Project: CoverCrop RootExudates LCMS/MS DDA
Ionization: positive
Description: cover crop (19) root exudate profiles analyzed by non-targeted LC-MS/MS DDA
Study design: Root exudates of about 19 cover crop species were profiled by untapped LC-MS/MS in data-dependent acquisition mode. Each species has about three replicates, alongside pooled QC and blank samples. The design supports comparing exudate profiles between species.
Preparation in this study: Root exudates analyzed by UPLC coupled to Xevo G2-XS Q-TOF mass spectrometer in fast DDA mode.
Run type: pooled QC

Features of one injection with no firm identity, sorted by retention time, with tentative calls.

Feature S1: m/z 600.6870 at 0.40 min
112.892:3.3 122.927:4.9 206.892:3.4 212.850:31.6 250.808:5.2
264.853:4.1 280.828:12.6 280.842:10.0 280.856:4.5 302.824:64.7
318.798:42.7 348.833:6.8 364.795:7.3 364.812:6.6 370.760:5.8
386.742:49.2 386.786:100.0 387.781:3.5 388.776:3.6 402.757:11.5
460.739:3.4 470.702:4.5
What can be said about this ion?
Likely inorganic or metal-containing ion. (p = 0.65)

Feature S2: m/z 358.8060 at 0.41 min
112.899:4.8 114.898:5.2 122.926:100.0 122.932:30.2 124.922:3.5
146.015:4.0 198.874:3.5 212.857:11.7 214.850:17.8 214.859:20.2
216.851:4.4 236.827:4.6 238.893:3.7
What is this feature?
Likely inorganic or metal-containing ion. (p = 0.80)

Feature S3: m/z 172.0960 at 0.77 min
70.065:100.0 [C4H8N+] 70.071:18.0 71.067:4.7 82.067:8.5 84.045:4.4 [C4H6NO+]
89.940:3.1 94.062:3.4 96.081:15.5 [C6H10N+] 97.083:3.1 108.080:4.1 [C7H10N+]
112.077:4.9 [C6H10NO+] 112.090:10.2 113.082:3.4 114.090:3.6 124.078:3.0
155.074:4.8
Best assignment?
C8H14NO3+; most likely C8H13NO3 as [M+H]+. No structure assigned. (p = 0.81)

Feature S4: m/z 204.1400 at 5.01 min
91.052:5.5 105.071:5.8 [C8H9+] 115.051:4.8 115.059:4.5 117.071:6.7 [C9H9+]
119.087:4.5 131.088:8.2 132.083:9.7 134.097:91.1 [C9H12N+] 135.098:4.1
144.096:4.5 145.103:4.0 146.100:16.2 147.101:4.8 160.112:100.0 [C11H14N+]
161.072:6.4 161.118:20.8 174.131:24.2 175.085:15.6 176.095:20.2
176.107:7.9 [C11H14NO+] 190.113:5.0
Which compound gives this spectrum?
Ion formula probably C13H18NO+. (p = 0.63)

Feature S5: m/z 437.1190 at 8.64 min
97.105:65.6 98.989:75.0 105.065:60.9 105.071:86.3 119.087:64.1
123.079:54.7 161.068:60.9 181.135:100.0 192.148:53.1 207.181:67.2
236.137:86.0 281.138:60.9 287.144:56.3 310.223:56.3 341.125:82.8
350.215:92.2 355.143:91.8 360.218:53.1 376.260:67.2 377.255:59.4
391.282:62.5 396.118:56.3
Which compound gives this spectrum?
Ion formula probably C23H21N2O5S+.

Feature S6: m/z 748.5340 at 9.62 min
85.102:6.3 [C6H13+] 89.057:11.2 89.062:16.6 117.093:6.1 133.087:53.1 [C6H13O3+]
141.166:12.3 175.096:7.9 [C8H15O4+] 177.114:15.0 221.140:31.7 [C10H21O5+] 234.182:4.6
265.163:13.7 [C12H25O6+] 273.259:6.6 [C20H33+] 309.189:10.2 [C14H29O7+] 503.291:4.3 503.309:4.4 [C22H47O12+]
591.357:8.9 [C26H55O14+] 592.360:5.0 [C25H54NO14+] 731.518:28.6 [C36H75O14+] 732.503:7.1 732.526:11.5
732.544:5.6 748.543:100.0 [precursor]
Identity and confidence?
Ion formula probably C36H78NO14+. Likely class: Organooxygen compounds. A better scan would help confirm this. (p = 0.81)

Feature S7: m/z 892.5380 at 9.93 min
89.063:6.5 131.076:7.4 133.086:7.9 133.093:12.2 152.007:5.8
177.113:5.5 221.141:7.2 225.124:10.4 251.136:5.6 373.213:9.8 [C26H29O2+]
469.224:5.5 497.767:6.2 537.331:5.9 [C26H49O11+] 578.362:6.0 742.041:6.0
805.445:6.9 [C43H65O14+] 865.476:8.0 875.496:12.9 875.520:20.2 [C48H75O14+] 876.510:12.2 [C47H74NO14+]
877.565:6.9 892.544:100.0 [precursor]
What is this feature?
Ion formula probably C48H78NO14+. This ion alone may not settle the call. (p = 0.68)

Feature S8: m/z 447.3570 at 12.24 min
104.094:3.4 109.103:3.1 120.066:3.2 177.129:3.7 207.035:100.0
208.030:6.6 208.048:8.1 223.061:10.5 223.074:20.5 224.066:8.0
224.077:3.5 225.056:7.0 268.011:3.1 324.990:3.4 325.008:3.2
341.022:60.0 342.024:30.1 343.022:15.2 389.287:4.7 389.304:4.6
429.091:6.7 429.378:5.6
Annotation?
Likely siloxane background ion. (p = 0.95)

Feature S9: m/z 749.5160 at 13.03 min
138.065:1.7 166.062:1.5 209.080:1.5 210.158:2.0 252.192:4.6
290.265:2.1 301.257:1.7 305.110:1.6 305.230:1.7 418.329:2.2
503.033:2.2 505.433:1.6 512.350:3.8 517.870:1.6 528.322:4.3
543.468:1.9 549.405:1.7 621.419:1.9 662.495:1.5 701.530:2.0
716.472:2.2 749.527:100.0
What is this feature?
Ion formula probably C41H74NaO10+. This ion alone may not settle the call.

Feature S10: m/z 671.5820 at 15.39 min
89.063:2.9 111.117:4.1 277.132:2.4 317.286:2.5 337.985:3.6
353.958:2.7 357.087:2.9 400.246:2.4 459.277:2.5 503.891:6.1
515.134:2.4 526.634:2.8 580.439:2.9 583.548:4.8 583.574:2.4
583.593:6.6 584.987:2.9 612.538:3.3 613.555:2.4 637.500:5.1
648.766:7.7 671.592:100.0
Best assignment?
Likely inorganic or metal-containing ion. (p = 0.65)

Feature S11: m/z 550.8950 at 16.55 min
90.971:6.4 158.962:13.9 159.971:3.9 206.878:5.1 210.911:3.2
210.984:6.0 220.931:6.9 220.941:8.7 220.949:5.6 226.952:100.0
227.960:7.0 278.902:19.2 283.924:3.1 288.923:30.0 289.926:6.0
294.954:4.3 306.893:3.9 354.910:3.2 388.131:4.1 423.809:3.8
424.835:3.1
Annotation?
Likely inorganic or metal-containing ion. (p = 0.65)

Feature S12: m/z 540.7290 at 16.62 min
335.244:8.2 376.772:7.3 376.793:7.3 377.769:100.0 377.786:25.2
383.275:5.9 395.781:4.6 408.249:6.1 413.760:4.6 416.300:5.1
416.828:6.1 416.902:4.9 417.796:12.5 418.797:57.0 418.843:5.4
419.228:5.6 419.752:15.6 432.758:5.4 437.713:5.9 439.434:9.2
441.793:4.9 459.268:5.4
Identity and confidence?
Likely inorganic or metal-containing ion. (p = 0.65)

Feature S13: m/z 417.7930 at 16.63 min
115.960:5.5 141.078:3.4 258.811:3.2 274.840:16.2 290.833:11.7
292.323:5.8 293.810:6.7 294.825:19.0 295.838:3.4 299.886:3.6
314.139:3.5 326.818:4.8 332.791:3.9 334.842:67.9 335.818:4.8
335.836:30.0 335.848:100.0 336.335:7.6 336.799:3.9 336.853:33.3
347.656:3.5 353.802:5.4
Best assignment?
Likely inorganic or metal-containing ion. (p = 0.65)

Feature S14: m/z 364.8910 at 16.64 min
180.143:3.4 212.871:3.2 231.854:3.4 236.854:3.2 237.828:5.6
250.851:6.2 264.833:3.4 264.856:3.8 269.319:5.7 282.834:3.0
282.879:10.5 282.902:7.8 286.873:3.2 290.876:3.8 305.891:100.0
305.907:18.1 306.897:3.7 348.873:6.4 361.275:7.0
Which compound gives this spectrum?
Likely inorganic or metal-containing ion. (p = 0.65)
